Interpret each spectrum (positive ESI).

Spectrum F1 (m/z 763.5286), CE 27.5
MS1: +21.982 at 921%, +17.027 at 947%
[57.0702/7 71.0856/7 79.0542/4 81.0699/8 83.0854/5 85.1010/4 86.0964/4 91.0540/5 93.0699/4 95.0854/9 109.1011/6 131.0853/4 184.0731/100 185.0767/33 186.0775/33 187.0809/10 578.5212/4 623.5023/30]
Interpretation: Small ions: 109.1011 C8H13+, 95.0854 C7H11+, 91.0540 C7H7+, 81.0699 C6H9+, 71.0856 C5H11+, 57.0702 C4H9+. It comes off at 17.1 min.

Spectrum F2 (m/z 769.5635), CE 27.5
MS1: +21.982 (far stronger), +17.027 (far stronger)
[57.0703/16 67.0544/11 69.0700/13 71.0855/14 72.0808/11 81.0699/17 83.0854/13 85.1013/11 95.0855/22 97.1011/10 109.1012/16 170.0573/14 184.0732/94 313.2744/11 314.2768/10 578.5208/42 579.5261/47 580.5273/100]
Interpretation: Small ions: 109.1012 C8H13+, 97.1011 C7H13+, 95.0855 C7H11+, 85.1013 C6H13+, 83.0854 C6H11+, 81.0699 C6H9+, 72.0808 C4H10N+, 71.0855 C5H11+, 69.0700 C5H9+, 67.0544 C5H7+, 57.0703 C4H9+. It comes off at 17.1 min.

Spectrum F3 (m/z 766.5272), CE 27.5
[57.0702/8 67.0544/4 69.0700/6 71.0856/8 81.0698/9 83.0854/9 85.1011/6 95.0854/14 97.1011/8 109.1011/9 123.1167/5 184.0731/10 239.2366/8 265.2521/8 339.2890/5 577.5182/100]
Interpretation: Probably PE 38:6, C43H74NO8P, as [M+H]+. What was isolated is the M+2 isotope of that ion. Estimated probability 0.72. The spectrum may be mixed. It comes off at 17.1 min.

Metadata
MS platform: Thermo Q Exactive Orbitrap
Sample: method: positive mode; run type: pooled QC; sample source: Heart; treatment: High Fat Diet; genotype: WT; chromatography: Reversed phase; Imtakt Cadenza CD-C18 (150 x 2.1mm, 3um)
Dataset: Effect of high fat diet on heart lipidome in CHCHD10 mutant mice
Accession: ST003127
